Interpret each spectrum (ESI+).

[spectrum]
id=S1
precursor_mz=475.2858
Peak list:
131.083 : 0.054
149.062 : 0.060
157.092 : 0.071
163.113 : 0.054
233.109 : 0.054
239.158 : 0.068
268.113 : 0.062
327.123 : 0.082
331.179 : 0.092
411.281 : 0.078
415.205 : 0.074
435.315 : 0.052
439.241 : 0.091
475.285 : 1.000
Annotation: Composition C22H44NaO9+; not identified further. Another ion of the same compound would help confirm this. Retention 300 s.

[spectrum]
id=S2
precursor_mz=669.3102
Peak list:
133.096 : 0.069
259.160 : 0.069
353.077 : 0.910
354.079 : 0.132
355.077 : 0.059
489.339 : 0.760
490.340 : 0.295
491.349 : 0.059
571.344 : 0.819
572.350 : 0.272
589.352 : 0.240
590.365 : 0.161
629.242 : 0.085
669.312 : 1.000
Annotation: Neutral losses: SO3 to 589.352. Low-mass fragments fit 133.096 C5H13N2O2+. Retention 326 s.

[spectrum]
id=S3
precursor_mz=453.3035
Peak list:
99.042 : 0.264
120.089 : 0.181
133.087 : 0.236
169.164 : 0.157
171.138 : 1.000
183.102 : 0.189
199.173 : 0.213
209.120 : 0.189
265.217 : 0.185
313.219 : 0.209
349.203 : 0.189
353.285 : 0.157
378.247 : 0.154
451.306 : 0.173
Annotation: Composition C22H45O9+; not identified further. This scan alone may not settle the call. Much of the strong signal is not assigned to this ion. Retention 300 s.

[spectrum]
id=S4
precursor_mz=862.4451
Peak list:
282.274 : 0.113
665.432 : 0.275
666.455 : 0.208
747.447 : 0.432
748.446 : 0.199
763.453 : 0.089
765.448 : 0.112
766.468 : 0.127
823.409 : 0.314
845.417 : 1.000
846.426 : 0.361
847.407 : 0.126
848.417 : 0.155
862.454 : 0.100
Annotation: Neutral losses: NH3 to 845.417. Retention 334 s.

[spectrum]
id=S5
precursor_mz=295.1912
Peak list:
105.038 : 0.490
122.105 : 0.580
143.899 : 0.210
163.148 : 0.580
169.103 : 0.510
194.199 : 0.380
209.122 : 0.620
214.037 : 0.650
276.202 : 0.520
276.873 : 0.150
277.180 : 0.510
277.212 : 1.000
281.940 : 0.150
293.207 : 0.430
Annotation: Neutral losses: H2O to 277.180, C5H8O4 to 163.148. Low-mass fragments fit 163.148 C12H19+. Retention 335 s.

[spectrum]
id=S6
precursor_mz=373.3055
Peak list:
149.059 : 0.024
254.248 : 1.000 (C16H32NO+ (C4H9NO3 lost))
255.250 : 0.118
373.305 : 0.944 (C20H41N2O4+ precursor)
Annotation: Likely CCCCCCCCCCCCCC(=O)NCCN(CCO)CC(=O)O or a close isomer (C20H40N2O4, [M+H]+). Class: Carboxylic acids and derivatives. Estimated probability 0.81. Retention 309 s.
Chance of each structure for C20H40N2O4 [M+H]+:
- CCCCCCCCCCCCCC(=O)NCCN(CCO)CC(=O)O, p=0.81
- none of these, p=0.19

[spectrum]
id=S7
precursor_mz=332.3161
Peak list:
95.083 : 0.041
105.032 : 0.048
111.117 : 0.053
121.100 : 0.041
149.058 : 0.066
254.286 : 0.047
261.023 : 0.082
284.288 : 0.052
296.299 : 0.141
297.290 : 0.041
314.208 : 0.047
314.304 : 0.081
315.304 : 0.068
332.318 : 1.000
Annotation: Best ion formula, uncertain: C19H42NO3+. This scan alone may not settle the call. Retention 334 s.

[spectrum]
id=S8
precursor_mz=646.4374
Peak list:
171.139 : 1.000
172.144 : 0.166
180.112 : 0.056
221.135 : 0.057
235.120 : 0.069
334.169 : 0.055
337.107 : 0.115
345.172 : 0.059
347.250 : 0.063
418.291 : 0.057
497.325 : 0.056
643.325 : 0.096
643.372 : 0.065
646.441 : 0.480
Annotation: Best ion formula, uncertain: C30H64NO13+. Another ion of the same compound would help confirm this. Retention 304 s.

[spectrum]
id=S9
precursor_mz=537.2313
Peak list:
83.050 : 0.198 (C5H7O+)
193.125 : 0.166 (C9H21O2S+)
205.133 : 0.193
259.159 : 0.139
301.207 : 0.196
335.181 : 0.205
339.255 : 0.139 (C20H35O4+ (C2H7NaO7S lost))
345.237 : 0.144
357.264 : 0.689 (C20H37O5+ (C2H5NaO6S lost))
358.268 : 0.313
439.267 : 0.531 (C22H40NaO7+ (H2O4S lost))
440.270 : 0.653
507.345 : 0.149
537.235 : 1.000 (C22H42NaO11S+ precursor)
Annotation: Best ion formula, uncertain: C22H42NaO11S+. This scan alone may not settle the call. Estimated probability 0.65. Retention 318 s.

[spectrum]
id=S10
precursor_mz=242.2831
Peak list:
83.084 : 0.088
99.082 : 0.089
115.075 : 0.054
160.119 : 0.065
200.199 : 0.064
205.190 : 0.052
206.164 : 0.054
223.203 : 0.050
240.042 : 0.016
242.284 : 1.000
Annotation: Best ion formula, uncertain: C16H36N+. Retention 308 s.

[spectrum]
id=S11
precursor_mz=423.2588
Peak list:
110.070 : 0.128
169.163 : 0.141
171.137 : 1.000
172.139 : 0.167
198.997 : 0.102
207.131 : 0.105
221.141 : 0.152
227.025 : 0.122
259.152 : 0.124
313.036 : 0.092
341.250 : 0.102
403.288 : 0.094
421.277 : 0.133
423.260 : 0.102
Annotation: Composition C20H39O9+; not identified further. Another ion of the same compound would help confirm this. Retention 300 s.

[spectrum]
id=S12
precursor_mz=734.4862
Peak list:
133.088 : 0.198
171.137 : 1.000 (C10H19O2+)
172.143 : 0.364
175.096 : 0.066 (C8H15O4+)
177.105 : 0.078
191.096 : 0.067
213.061 : 0.083 (C6H13O8+)
323.273 : 0.087 (C24H35+)
379.255 : 0.069
407.212 : 0.082
731.367 : 0.130
732.453 : 0.073
732.484 : 0.125
734.497 : 0.376 (C34H72NO15+ precursor)
Annotation: [M+NH4]+ of C34H68O15; best candidate, uncertain: CCCCCCCC(=O)OCCOCCOCCOCCOCCOCCOCCOCCOCCOCCOCCOCCOCCO. This scan alone may not settle the call. Estimated probability 0.68. Retention 306 s.
Chance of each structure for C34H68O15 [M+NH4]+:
- CCCCCCCC(=O)OCCOCCOCCOCCOCCOCCOCCOCCOCCOCCOCCOCCOCCO, p=0.68
- CCCCC(CC)C(=O)OCCOCCOCCOCCOCCOCCOCCOCCOCCOCCOCCOCCOCCO, p=0.03
- none of these, p=0.29

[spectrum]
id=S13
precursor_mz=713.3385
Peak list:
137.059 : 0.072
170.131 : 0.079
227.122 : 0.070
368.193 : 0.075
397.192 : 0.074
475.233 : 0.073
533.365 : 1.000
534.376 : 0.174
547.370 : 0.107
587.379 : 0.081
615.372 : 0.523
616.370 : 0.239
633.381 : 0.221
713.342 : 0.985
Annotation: Best ion formula, uncertain: C35H53O15+. Another ion of the same compound would help confirm this. Much of the strong signal is not assigned to this ion. Retention 329 s.

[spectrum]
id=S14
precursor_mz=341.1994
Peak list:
89.056 : 0.073
99.087 : 0.087
105.031 : 0.072
107.070 : 1.000 (C4H11O3+)
121.101 : 0.077 (C9H13+)
137.126 : 0.078
146.070 : 0.075
163.071 : 0.194
167.111 : 0.084
187.025 : 0.382
240.235 : 0.078
261.240 : 0.261
323.222 : 0.088
339.102 : 0.081
Annotation: [M+H]+ of C15H32O6S; a weak lead is 2-(2-undecoxyethoxy)ethyl hydrogen sulfate, CCCCCCCCCCCOCCOCCOS(=O)(=O)O or something close to it. Class: Organic sulfuric acids and derivatives. This scan alone may not settle the call. Estimated probability 0.54. Retention 333 s.
Chance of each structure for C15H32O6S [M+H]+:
- 2-(2-undecoxyethoxy)ethyl hydrogen sulfate, CCCCCCCCCCCOCCOCCOS(=O)(=O)O, p=0.54
- none of these, p=0.46

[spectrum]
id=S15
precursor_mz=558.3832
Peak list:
133.085 : 0.036
171.137 : 1.000 (C10H19O2+)
172.141 : 0.115
541.358 : 0.198 (C26H53O11+ (NH3 lost))
542.361 : 0.053
558.384 : 0.579 (C26H56NO11+ precursor)
Annotation: [M+NH4]+ of C26H52O11, probably CCCCCCCC(=O)OCCOCCOCCOCCOCCOCCOCCOCCOCCO. Class: Fatty Acyls. Estimated probability 0.74. Retention 300 s.
Chance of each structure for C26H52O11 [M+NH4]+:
- CCCCCCCC(=O)OCCOCCOCCOCCOCCOCCOCCOCCOCCO, p=0.74
- CCCCC(CC)C(=O)OCCOCCOCCOCCOCCOCCOCCOCCOCCO, p=0.05
- none of these, p=0.21

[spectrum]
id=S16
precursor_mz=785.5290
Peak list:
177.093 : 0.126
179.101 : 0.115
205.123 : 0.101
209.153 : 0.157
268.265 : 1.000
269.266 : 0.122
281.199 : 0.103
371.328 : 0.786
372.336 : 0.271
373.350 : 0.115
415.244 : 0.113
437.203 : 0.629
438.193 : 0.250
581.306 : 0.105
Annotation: Unassigned. Retention 315 s.

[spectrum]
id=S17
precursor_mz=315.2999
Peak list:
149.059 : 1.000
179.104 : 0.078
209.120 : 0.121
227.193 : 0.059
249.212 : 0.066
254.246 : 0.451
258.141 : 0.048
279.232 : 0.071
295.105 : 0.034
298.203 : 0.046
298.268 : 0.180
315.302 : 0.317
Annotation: Best ion formula, uncertain: C18H39N2O2+. This scan alone may not settle the call. Retention 313 s.

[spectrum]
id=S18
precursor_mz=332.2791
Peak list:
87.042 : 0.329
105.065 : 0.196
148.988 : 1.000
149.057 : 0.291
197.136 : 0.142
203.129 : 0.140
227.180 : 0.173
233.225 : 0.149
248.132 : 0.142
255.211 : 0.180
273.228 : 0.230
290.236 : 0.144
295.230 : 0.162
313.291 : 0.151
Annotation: Best ion formula, uncertain: C18H38NO4+. This scan alone may not settle the call. Much of the strong signal is not assigned to this ion. Retention 310 s.

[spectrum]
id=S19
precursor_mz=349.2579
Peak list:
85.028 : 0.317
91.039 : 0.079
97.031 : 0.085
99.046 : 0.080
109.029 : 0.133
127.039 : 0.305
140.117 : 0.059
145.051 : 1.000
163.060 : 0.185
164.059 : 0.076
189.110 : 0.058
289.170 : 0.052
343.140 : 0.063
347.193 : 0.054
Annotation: Best ion formula, uncertain: C18H37O6+. This scan alone may not settle the call. Retention 315 s.

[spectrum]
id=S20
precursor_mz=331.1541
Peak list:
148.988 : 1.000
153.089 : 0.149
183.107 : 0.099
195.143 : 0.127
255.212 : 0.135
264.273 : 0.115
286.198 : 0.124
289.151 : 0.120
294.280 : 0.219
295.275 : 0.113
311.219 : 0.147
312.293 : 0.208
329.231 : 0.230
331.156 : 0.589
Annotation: Best ion formula, uncertain: C14H28NaO5S+. This scan alone may not settle the call. Retention 311 s.

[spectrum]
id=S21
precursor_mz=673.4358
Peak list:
133.085 : 0.073 (C6H13O3+)
171.137 : 1.000 (C10H19O2+)
172.141 : 0.102
177.111 : 0.070 (C8H17O4+)
303.217 : 0.052 (C16H31O5+)
673.435 : 0.209 (C32H65O14+ precursor)
Annotation: [M+H]+ of C32H64O14; best candidate, uncertain: CCCCCCCC(=O)OCCOCCOCCOCCOCCOCCOCCOCCOCCOCCOCCOCCO. Class: Fatty Acyls. Estimated probability 0.69. Retention 303 s.
Chance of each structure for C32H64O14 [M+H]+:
- CCCCCCCC(=O)OCCOCCOCCOCCOCCOCCOCCOCCOCCOCCOCCOCCO, p=0.69
- CCCCC(CC)C(=O)OCCOCCOCCOCCOCCOCCOCCOCCOCCOCCOCCOCCO, p=0.08
- none of these, p=0.23

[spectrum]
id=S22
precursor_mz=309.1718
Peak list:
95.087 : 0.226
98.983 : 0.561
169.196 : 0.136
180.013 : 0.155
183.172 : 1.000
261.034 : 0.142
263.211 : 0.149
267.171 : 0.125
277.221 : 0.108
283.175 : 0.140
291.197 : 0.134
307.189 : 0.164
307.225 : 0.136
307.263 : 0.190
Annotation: Best ion formula, uncertain: C14H29O5S+. This scan alone may not settle the call. Much of the strong signal is not assigned to this ion. Retention 311 s.

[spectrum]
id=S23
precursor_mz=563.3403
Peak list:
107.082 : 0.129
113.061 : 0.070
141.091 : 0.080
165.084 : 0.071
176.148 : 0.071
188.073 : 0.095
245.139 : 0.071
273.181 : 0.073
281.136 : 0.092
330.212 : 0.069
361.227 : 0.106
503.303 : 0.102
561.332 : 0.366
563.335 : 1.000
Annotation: Composition C26H52NaO11+; not identified further. Another ion of the same compound would help confirm this. Retention 303 s.

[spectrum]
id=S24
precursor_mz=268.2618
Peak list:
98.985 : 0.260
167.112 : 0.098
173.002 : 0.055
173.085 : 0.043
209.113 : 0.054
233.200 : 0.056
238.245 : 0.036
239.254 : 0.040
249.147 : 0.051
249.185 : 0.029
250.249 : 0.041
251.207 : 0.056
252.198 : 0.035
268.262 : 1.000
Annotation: Best ion formula, uncertain: C17H34NO+. This scan alone may not settle the call. Retention 318 s.

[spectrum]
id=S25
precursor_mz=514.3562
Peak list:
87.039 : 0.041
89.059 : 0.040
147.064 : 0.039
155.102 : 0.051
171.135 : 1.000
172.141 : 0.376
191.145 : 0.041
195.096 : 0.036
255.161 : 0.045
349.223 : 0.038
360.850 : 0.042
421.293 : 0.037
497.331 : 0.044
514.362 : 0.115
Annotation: Composition C24H52NO10+; not identified further. This scan alone may not settle the call. Much of the strong signal is not assigned to this ion. Retention 302 s.

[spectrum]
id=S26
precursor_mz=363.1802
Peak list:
111.114 : 0.034
127.144 : 0.024
164.081 : 0.031
175.112 : 0.031
185.127 : 0.034
193.016 : 0.031
207.110 : 0.036
221.118 : 0.034
283.223 : 1.000 (C15H32NaO3+ (SO3 lost))
284.228 : 0.146
291.050 : 0.038
315.193 : 0.025
318.256 : 0.044
363.178 : 0.115 (C15H32NaO6S+ precursor)
Annotation: Likely formula C15H32O6S ([M+Na]+, ion C15H32NaO6S+). This scan alone may not settle the call. Estimated probability 0.80. Retention 331 s.
Chance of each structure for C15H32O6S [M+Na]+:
- 2-(2-undecoxyethoxy)ethyl hydrogen sulfate, CCCCCCCCCCCOCCOCCOS(=O)(=O)O, p=0.18
- (3-dodecoxy-2-hydroxypropyl) hydrogen sulfate, CCCCCCCCCCCCOCC(O)COS(=O)(=O)O, p=0.09
- (2-dodecoxy-3-hydroxypropyl) hydrogen sulfate, CCCCCCCCCCCCOC(CO)COS(=O)(=O)O, p=0.03
- none of these, p=0.70

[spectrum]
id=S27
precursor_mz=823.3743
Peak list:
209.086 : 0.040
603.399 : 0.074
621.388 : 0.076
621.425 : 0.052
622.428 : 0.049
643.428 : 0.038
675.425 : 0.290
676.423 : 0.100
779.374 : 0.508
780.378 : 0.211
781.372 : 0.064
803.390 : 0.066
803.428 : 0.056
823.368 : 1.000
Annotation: Best ion formula, uncertain: C39H60NaO17+. This scan alone may not settle the call. Retention 333 s.

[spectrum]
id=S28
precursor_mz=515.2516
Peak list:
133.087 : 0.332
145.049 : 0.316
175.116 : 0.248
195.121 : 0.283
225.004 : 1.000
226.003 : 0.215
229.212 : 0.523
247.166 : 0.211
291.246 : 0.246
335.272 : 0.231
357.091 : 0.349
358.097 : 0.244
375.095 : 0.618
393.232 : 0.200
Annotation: Best ion formula, uncertain: C22H43O11S+. This scan alone may not settle the call. Retention 313 s.

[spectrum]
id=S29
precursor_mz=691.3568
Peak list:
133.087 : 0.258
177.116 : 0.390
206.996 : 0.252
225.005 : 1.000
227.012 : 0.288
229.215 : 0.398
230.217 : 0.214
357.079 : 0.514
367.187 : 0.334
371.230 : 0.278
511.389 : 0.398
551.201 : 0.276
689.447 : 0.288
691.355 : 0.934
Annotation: Unknown. Retention 329 s.

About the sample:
Sample origin: Homo sapiens
Instrument: maXis
Preparation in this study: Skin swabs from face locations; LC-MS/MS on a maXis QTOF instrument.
Treatment: Colgate facial cleanser
Material: facial skin swab
Time: day 1, 8 hours after first use
Dataset: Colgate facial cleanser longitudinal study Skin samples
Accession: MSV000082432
